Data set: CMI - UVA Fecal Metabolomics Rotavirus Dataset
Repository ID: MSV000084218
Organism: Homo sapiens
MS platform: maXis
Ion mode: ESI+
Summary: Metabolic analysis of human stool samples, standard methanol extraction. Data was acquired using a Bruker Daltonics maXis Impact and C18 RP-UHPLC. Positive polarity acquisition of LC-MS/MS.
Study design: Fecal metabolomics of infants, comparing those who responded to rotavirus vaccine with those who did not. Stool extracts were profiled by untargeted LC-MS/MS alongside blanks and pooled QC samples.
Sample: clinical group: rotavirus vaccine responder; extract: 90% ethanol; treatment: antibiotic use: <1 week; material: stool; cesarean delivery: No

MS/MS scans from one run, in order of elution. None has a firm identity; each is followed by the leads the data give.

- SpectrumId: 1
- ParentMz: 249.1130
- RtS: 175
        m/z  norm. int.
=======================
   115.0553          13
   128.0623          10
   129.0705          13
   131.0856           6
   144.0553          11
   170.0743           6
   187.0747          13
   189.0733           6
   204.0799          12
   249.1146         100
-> By mass alone: 131.0856 C10H11+, 129.0705 C10H9+.

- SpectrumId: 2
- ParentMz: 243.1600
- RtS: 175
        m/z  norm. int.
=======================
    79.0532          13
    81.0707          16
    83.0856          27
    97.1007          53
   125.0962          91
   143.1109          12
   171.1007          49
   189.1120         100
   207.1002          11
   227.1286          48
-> Likely formula C13H22O4 ([M+H]+, ion C13H23O4+).
Assigned peaks: m/z 227.1286 C12H19O4+ (CH4 lost); m/z 189.1120 C9H17O4+ (C4H6 lost); m/z 125.0962 C8H13O+; m/z 97.1007 C7H13+; m/z 83.0856 C6H11+; m/z 81.0707 C6H9+

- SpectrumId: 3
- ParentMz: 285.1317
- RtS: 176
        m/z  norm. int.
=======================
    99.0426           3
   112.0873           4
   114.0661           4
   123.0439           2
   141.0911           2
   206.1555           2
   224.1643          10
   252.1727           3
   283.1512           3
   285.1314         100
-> Composition C12H22NaO6+; not identified further. This ion alone may not settle the call.

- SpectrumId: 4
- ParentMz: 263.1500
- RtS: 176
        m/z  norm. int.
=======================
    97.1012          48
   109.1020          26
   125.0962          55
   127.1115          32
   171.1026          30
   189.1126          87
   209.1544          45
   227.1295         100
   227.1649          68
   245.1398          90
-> Likely formula C12H22O6 ([M+H]+, ion C12H23O6+).
Assigned peaks: m/z 245.1398 C12H21O5+ (H2O lost); m/z 189.1126 C9H17O4+ (C3H6O2 lost); m/z 171.1026 C9H15O3+ (C3H8O3 lost); m/z 127.1115 C8H15O+; m/z 125.0962 C8H13O+; m/z 109.1020 C8H13+; m/z 97.1012 C7H13+

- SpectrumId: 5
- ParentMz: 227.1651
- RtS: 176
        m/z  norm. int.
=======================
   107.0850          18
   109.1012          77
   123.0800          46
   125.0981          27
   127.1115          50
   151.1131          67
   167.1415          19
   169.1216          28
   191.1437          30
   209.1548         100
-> Likely formula C13H22O3 ([M+H]+, ion C13H23O3+).
Possible structures for C13H22O3 [M+H]+ (probability): 6,6-dimethyl-2,5,10-undecanetrione, CC(=O)CCCC(C)(C)C(=O)CCC(C)=O: 0.19; not listed: 0.81
Assigned peaks: m/z 209.1548 C13H21O2+ (H2O lost); m/z 191.1437 C13H19O+ (2 H2O lost); m/z 151.1131 C10H15O+ (C3H8O2 lost); m/z 127.1115 C8H15O+; m/z 123.0800 C8H11O+; m/z 109.1012 C8H13+; m/z 107.0850 C8H11+

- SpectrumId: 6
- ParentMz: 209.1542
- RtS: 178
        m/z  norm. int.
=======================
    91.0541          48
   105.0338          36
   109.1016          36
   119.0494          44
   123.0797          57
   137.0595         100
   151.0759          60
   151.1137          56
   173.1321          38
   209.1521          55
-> Precursor loses 2 H2O to 173.1321. By mass alone: 151.0759 C9H11O2+, 109.1016 C8H13+, 91.0541 C7H7+.

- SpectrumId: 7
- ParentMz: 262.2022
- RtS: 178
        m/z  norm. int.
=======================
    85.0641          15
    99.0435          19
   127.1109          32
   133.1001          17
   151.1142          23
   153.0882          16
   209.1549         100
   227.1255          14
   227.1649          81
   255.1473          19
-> Tentative composition C13H28NO4+.
Assigned peaks: m/z 227.1649 C13H23O3+ (H2O + NH3 lost); m/z 209.1549 C13H21O2+ (2 H2O + NH3 lost); m/z 99.0435 C5H7O2+; m/z 85.0641 C5H9O+

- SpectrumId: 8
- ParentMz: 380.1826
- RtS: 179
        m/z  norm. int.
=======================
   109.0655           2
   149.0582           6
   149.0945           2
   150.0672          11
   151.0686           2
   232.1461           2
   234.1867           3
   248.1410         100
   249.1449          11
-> Likely CCCCCC(=O)Cc1cnc2ccn(C3OC(CO)C(O)C3O)c(=O)n12 (C18H25N3O6, [M+H]+). Class: Pyrimidine nucleosides.
Possible structures for C18H25N3O6 [M+H]+ (probability): CCCCCC(=O)Cc1cnc2ccn(C3OC(CO)C(O)C3O)c(=O)n12: 0.74; not listed: 0.26
Assigned peaks: m/z 150.0672 C7H8N3O+

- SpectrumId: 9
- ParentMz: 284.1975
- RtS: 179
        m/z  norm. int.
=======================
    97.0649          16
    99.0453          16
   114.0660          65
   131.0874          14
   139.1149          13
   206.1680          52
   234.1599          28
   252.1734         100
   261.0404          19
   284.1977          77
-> Composition C14H26N3O3+; not identified further. This scan alone may not settle the call.

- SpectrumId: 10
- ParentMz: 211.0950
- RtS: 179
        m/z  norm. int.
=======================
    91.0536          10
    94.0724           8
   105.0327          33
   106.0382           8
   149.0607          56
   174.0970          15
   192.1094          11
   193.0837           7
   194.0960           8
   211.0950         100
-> Tentative composition C9H16NaO4+. This scan alone may not settle the call.

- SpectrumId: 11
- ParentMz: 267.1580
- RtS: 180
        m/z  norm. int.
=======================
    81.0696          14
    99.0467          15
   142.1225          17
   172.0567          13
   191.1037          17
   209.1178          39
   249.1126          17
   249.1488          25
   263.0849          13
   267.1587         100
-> Tentative composition C13H24NaO4+. The call may need more than this one scan.

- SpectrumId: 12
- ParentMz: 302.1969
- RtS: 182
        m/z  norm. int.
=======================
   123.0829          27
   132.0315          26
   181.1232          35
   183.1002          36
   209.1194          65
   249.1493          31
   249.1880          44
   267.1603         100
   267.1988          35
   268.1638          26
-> Composition C15H28NO5+; not identified further. This scan alone may not settle the call.

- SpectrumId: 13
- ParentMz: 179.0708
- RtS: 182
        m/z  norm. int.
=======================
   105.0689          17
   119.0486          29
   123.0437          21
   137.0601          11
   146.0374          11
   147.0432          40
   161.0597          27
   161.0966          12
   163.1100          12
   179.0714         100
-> Composition C10H11O3+; not identified further.

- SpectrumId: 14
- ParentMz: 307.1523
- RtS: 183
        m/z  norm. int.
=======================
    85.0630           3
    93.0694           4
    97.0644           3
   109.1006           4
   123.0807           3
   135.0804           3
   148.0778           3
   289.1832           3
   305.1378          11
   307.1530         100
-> Tentative composition C15H24NaO5+.

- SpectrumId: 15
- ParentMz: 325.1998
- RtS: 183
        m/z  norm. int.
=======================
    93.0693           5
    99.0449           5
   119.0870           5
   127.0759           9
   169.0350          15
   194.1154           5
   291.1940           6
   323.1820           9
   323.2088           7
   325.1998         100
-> By mass alone: 127.0759 C7H11O2+, 99.0449 C5H7O2+.

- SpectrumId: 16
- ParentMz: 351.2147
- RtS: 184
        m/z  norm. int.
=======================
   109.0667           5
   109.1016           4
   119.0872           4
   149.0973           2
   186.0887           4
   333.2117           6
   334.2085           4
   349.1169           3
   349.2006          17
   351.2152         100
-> Tentative composition C18H32NaO5+. This ion alone may not settle the call.

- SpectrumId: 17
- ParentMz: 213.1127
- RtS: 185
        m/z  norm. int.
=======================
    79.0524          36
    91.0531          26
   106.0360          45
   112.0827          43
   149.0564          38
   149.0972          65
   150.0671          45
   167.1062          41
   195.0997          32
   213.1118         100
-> Composition C11H17O4+; not identified further. Some main peaks are unassigned, so the spectrum may be mixed.

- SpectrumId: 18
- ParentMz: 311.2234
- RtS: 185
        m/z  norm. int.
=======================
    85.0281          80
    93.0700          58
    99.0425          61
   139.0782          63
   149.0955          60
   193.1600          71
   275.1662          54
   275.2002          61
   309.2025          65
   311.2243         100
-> Tentative composition C18H31O4+.

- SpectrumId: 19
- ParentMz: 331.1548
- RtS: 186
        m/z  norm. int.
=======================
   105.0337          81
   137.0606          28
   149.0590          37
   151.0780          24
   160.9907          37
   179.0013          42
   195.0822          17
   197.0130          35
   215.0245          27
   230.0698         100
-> Likely formula C19H22O5 ([M+H]+, ion C19H23O5+). Some main peaks are unassigned, so the spectrum may be mixed.

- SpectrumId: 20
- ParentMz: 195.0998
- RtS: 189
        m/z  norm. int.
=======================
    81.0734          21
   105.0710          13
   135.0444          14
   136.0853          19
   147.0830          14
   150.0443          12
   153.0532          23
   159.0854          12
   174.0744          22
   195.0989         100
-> Composition C9H16NaO3+; not identified further. This ion alone may not settle the call.

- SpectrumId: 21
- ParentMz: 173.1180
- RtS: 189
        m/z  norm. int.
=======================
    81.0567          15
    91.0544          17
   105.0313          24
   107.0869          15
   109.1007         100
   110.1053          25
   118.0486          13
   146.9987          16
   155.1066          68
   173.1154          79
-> Precursor loses H2O to 155.1066, CH2O2 + H2O to 109.1007.

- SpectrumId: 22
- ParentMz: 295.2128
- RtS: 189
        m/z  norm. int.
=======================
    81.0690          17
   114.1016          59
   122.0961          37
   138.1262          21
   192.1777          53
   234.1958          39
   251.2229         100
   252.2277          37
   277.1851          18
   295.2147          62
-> Precursor loses CO2 to 251.2229. By mass alone: 122.0961 C8H12N+.

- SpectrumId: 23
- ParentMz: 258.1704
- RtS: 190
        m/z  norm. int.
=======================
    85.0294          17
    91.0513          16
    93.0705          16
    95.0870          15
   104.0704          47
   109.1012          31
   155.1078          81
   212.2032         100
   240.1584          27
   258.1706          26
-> Tentative composition C13H24NO4+. This scan alone may not settle the call.

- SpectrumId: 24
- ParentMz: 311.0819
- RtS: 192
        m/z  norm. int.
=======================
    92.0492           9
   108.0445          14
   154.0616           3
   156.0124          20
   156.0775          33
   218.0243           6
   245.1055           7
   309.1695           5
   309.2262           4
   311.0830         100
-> Likely Sulfadimethoxine, COc1cc(NS(=O)(=O)c2ccc(N)cc2)nc(OC)n1 (C12H14N4O4S, [M+H]+). Class: Benzene and substituted derivatives.
Possible structures for C12H14N4O4S [M+H]+ (probability): Sulfadimethoxine, COc1cc(NS(=O)(=O)c2ccc(N)cc2)nc(OC)n1: 0.78; sulphamoprine, COc1cc(OC)nc(NS(=O)(=O)c2ccc(N)cc2)n1: 0.09; Sulfadoxine, COc1ncnc(NS(=O)(=O)c2ccc(N)cc2)c1OC: 0.05; not listed: 0.08
Assigned peaks: m/z 311.0830 C12H15N4O4S+ precursor; m/z 218.0243 C6H8N3O4S+ (C6H7N lost); m/z 156.0775 C6H10N3O2+; m/z 156.0124 C6H6NO2S+; m/z 154.0616 C6H8N3O2+; m/z 108.0445 C6H6NO+; m/z 92.0492 C6H6N+

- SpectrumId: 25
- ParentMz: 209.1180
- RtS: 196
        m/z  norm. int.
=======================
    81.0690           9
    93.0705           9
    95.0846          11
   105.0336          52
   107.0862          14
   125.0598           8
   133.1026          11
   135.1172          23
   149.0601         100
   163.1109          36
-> Likely formula C12H16O3 ([M+H]+, ion C12H17O3+). This scan alone may not settle the call.
Assigned peaks: m/z 149.0601 C9H9O2+ (C3H8O lost); m/z 135.1172 C10H15+ (C2H2O3 lost); m/z 125.0598 C7H9O2+ (C5H8O lost); m/z 107.0862 C8H11+; m/z 105.0336 C7H5O+; m/z 93.0705 C7H9+

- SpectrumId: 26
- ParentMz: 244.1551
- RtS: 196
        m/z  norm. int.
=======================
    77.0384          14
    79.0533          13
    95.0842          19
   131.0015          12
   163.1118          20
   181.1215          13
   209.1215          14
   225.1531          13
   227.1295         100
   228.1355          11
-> Composition C12H22NO4+; not identified further.

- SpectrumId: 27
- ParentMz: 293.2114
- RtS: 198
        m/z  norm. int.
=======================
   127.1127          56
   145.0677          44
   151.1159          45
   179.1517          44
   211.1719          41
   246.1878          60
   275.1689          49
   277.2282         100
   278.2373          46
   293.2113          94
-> By mass alone: 127.1127 C8H15O+.

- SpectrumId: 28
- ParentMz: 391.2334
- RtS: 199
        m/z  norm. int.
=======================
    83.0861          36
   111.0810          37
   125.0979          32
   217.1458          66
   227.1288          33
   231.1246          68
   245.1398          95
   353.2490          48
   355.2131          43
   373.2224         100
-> Tentative composition C19H35O8+. This scan alone may not settle the call.
Possible structures for C19H34O8 [M+H]+ (probability): CCC(CC(C)C(=O)OCC(O)COC(=O)CCCCCCO)C(=O)OC: 0.16; not listed: 0.84
Assigned peaks: m/z 373.2224 C19H33O7+ (H2O lost); m/z 355.2131 C19H31O6+ (2 H2O lost); m/z 245.1398 C12H21O5+; m/z 227.1288 C12H19O4+; m/z 111.0810 C7H11O+; m/z 83.0861 C6H11+

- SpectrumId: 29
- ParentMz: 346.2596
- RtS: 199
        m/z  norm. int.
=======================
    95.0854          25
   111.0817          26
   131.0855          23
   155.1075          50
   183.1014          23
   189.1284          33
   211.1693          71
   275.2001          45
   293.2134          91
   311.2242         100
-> Tentative composition C18H36NO5+. This scan alone may not settle the call.

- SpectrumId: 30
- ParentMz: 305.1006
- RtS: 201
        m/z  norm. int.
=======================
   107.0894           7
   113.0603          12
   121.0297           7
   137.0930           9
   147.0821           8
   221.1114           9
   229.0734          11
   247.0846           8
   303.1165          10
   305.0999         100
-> Tentative composition C14H18NaO6+.

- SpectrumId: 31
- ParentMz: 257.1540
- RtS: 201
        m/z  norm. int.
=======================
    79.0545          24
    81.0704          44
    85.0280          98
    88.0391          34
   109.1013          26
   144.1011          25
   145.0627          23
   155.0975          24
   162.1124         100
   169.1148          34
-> Tentative composition C17H21O2+. This scan alone may not settle the call.

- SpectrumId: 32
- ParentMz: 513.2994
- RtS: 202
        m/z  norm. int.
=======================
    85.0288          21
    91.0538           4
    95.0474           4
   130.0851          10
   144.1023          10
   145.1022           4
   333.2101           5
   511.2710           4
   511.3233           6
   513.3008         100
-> By mass alone: 144.1023 C7H14NO2+, 85.0288 C4H5O2+.

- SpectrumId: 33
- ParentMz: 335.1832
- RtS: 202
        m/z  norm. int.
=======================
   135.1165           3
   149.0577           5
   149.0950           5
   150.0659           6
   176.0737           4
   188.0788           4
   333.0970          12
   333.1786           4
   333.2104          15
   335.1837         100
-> By mass alone: 150.0659 C7H8N3O+.

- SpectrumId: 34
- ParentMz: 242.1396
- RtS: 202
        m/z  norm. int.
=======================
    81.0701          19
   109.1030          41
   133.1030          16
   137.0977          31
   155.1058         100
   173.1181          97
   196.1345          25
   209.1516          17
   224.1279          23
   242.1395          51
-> Composition C12H20NO4+; not identified further.
